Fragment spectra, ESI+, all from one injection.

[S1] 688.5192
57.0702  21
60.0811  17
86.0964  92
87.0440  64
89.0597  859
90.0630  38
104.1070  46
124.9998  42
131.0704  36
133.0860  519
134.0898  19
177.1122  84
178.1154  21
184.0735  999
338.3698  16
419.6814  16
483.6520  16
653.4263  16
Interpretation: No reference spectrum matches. No formula scored well. By mass alone: 133.0860 C6H13O3+, 89.0597 C4H9O2+, 87.0440 C4H7O2+, 86.0964 C5H12N+. Commonly read as 133.0860 (polyethylene glycol unit), 89.0597 (polyethylene glycol unit), though other structures fit. Elutes at 349 s.

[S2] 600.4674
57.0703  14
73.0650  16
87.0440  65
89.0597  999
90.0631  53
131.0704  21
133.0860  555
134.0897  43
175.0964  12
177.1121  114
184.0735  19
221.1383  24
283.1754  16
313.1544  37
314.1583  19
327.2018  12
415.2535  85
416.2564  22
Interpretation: Likely Polidocanol, CCCCCCCCCCCCOCCOCCOCCOCCOCCOCCOCCOCCOCCO or a close isomer (C30H62O10, [M+NH4]+). Elutes at 350 s.
Chance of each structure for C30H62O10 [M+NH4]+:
- Polidocanol, CCCCCCCCCCCCOCCOCCOCCOCCOCCOCCOCCOCCOCCO, p=0.85
- not listed, p=0.15

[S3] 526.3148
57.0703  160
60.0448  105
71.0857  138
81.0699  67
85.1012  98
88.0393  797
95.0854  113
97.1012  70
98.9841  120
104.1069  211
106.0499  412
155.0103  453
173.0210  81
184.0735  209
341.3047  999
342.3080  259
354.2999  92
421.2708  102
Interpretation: Tentatively the lipid LPS 18:0 (C24H48NO9P, [M+H]+). Elutes at 351 s.

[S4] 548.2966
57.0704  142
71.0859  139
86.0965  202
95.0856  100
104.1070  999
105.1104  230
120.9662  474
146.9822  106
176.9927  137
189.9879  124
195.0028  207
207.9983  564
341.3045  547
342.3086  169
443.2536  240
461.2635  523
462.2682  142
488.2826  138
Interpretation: Tentatively the lipid LPS 18:0 (C24H48NO9P, [M+Na]+). Elutes at 351 s.

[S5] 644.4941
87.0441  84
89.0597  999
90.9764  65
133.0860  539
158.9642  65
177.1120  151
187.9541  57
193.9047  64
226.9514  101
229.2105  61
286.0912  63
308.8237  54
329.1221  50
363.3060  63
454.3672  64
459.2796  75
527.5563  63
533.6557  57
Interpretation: Tentatively CCCCCCCCCCCCOCCOCCOCCOCCOCCOCCOCCOCCOCCOCCO or a related isomer (C32H66O11, [M+NH4]+). This scan alone may not settle the call. Elutes at 351 s.
Chance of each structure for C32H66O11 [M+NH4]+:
- CCCCCCCCCCCCOCCOCCOCCOCCOCCOCCOCCOCCOCCOCCO, p=0.61
- not listed, p=0.39

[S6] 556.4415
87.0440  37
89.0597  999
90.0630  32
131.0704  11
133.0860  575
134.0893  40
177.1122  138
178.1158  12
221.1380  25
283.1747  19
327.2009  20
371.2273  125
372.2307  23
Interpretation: Likely Octaethylene glycol monododecyl ether, CCCCCCCCCCCCOCCOCCOCCOCCOCCOCCOCCOCCO or a close isomer (C28H58O9, [M+NH4]+). Elutes at 352 s.
Chance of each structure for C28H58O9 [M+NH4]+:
- Octaethylene glycol monododecyl ether, CCCCCCCCCCCCOCCOCCOCCOCCOCCOCCOCCOCCO, p=0.74
- not listed, p=0.26

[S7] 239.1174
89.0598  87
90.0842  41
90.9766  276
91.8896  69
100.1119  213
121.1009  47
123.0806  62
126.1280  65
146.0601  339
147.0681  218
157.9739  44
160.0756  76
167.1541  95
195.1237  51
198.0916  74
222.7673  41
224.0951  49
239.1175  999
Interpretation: Best ion formula, uncertain: C15H15N2O+. This scan alone may not settle the call. Elutes at 352 s.

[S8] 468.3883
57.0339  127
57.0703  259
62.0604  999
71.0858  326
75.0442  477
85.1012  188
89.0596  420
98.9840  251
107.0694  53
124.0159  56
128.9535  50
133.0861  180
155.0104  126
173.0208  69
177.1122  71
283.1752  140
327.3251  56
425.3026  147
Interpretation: Best ion formula, uncertain: C24H54NO7+. This scan alone may not settle the call. Elutes at 353 s.

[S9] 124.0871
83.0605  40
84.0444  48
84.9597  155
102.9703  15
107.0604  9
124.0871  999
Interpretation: Ion formula C6H10N3+; adduct and structure open. This scan alone may not settle the call. Elutes at 354 s.

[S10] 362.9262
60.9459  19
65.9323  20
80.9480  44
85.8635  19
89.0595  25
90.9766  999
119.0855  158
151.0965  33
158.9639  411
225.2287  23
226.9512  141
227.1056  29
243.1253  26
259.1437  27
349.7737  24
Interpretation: Likely inorganic or metal-containing ion. Elutes at 354 s.

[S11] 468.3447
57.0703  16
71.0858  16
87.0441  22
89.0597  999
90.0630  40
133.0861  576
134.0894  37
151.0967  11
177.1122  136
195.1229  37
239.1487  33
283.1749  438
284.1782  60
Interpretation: Ion formula C23H51NO6P+; adduct and structure open. This scan alone may not settle the call. Elutes at 355 s.

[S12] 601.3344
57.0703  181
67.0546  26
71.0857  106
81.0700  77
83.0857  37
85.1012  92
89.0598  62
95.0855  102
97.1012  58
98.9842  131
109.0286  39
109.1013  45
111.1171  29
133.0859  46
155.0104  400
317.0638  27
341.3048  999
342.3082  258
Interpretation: Probably LPI 18:0, C27H53O12P, as [M+H]+. Elutes at 355 s.

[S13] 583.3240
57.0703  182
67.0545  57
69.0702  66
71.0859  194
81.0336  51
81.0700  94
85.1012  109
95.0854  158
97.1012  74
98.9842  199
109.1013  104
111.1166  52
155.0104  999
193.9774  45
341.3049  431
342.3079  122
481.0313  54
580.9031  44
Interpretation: Probably LPI 18:0, C27H53O12P, as [M+H-H2O]+. Elutes at 355 s.

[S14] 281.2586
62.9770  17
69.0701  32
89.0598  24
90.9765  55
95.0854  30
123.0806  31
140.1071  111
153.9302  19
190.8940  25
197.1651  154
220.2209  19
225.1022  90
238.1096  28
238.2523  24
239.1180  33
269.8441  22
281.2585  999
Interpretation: C17H33N2O+; most likely C17H32N2O as [M+H]+. No structure assigned. This scan alone may not settle the call. Elutes at 356 s.

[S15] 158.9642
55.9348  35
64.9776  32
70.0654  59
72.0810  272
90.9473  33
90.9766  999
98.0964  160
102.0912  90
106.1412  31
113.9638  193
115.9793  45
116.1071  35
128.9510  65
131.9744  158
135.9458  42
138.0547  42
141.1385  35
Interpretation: Likely inorganic or metal-containing ion. This scan alone may not settle the call. Elutes at 356 s.

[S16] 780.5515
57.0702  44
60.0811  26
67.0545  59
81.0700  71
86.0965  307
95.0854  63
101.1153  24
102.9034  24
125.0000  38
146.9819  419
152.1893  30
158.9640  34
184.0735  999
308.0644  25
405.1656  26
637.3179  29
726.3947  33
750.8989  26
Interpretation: Tentatively the lipid PC 36:5 (C44H78NO8P, [M+H]+). Elutes at 357 s.

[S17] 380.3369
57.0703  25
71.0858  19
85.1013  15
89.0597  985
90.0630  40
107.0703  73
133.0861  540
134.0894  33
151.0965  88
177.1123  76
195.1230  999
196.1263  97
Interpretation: Tentatively 3,6,9,12-Tetraoxatetracosan-1-ol, CCCCCCCCCCCCOCCOCCOCCOCCO or a related isomer (C20H42O5, [M+NH4]+). Elutes at 357 s.
Chance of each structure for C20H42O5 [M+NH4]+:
- 3,6,9,12-Tetraoxatetracosan-1-ol, CCCCCCCCCCCCOCCOCCOCCOCCO, p=0.69
- 2-[2-[2-(2-dodecan-2-yloxyethoxy)ethoxy]ethoxy]ethanol, CCCCCCCCCCC(C)OCCOCCOCCOCCO, p=0.09
- 2-[2-[2-(2-dodecan-3-yloxyethoxy)ethoxy]ethoxy]ethanol, CCCCCCCCCC(CC)OCCOCCOCCOCCO, p=0.06
- not listed, p=0.16

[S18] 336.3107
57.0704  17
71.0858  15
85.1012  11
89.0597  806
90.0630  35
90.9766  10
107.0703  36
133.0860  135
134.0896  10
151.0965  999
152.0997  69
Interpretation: Likely Triethylene Glycol Monododecyl Ether, CCCCCCCCCCCCOCCOCCOCCO or a close isomer (C18H38O4, [M+NH4]+). Elutes at 358 s.
Chance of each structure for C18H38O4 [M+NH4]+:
- Triethylene Glycol Monododecyl Ether, CCCCCCCCCCCCOCCOCCOCCO, p=0.78
- 2-[2-(2-dodecan-2-yloxyethoxy)ethoxy]ethanol, CCCCCCCCCCC(C)OCCOCCOCCO, p=0.05
- 2-[2-(2-dodecan-3-yloxyethoxy)ethoxy]ethanol, CCCCCCCCCC(CC)OCCOCCOCCO, p=0.04
- not listed, p=0.13

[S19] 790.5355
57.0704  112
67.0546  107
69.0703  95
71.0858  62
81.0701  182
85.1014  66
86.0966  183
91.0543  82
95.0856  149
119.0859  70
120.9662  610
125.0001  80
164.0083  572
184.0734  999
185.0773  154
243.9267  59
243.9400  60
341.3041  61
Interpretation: Best ion formula, uncertain: C43H78NNaO8P+. Elutes at 359 s.

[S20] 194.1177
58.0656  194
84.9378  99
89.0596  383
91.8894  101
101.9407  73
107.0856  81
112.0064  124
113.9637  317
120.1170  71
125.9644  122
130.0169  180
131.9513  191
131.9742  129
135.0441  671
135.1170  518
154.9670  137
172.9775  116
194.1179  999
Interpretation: Best ion formula, uncertain: C11H16NO2+. This scan alone may not settle the call. Elutes at 361 s.
Chance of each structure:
- (3-carboxyphenyl)methyl-trimethylazanium, C[N+](C)(C)Cc1cccc(C(=O)O)c1 as [M]+, p=0.24
- (4-carboxyphenyl)methyl-trimethylazanium, C[N+](C)(C)Cc1ccc(C(=O)O)cc1 as [M]+, p=0.13
- 1,3-Benzodioxolylbutanamine, CCC(N)Cc1ccc2c(c1)OCO2 as [M+H]+, p=0.05
- not listed, p=0.58

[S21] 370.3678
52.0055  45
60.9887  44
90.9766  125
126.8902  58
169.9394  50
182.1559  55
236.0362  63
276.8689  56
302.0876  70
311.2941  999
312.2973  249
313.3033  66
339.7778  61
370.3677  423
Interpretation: Likely Choline stearate, CCCCCCCCCCCCCCCCCC(=O)OCC[N+](C)(C)C or a close isomer (C23H48NO2, [M]+). Likely class: Organonitrogen compounds. This scan alone may not settle the call. Elutes at 362 s.
Chance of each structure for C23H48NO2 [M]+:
- Choline stearate, CCCCCCCCCCCCCCCCCC(=O)OCC[N+](C)(C)C, p=0.74
- not listed, p=0.26

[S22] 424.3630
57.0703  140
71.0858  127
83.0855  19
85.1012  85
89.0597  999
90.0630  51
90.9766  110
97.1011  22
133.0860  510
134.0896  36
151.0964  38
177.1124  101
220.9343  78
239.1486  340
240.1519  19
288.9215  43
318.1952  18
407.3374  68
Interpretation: Tentatively Laureth-5, CCCCCCCCCCCCOCCOCCOCCOCCOCCO or a related isomer (C22H46O6, [M+NH4]+). Likely class: Organooxygen compounds. Elutes at 362 s.
Chance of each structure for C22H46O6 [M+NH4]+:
- Laureth-5, CCCCCCCCCCCCOCCOCCOCCOCCOCCO, p=0.67
- CCCCCC(C)CCCCCOCCOCCOCCOCCOCCO, p=0.07
- CCCCCCCCC(C)CCOCCOCCOCCOCCOCCO, p=0.06
- CCCCCCC(C)CCCCOCCOCCOCCOCCOCCO, p=0.03
- not listed, p=0.17

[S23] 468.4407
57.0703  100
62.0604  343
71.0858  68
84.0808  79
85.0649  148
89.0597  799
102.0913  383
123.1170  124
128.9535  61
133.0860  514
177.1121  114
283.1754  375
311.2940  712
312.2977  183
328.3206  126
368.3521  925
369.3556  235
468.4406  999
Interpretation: Tentatively CCCCCCCCCCCCCCCCCC(=O)OCCN1C(C)(C)CC(O)CC1(C)C or a related isomer (C29H57NO3, [M+H]+). Likely class: Fatty Acyls. Elutes at 363 s.
Chance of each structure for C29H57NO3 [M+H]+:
- CCCCCCCCCCCCCCCCCC(=O)OCCN1C(C)(C)CC(O)CC1(C)C, p=0.39
- not listed, p=0.61

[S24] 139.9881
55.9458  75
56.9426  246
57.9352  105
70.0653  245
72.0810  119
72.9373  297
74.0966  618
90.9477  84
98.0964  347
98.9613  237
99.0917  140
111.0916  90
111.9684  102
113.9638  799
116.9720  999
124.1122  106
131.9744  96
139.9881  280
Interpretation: Likely inorganic or metal-containing ion. This scan alone may not settle the call. Elutes at 364 s.

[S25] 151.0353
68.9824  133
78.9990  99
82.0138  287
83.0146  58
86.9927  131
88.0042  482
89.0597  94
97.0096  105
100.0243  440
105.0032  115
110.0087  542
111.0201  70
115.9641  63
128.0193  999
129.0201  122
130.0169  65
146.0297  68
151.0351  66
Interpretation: Reads as magnesium adduct ion (MgC5H7N2O2+). This scan alone may not settle the call. Elutes at 365 s.

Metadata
Source: Mus sp.
Acquired on: Q Exactive
Material: small intestine lumen contents
Dataset: Mice GI lumen contents
Accession: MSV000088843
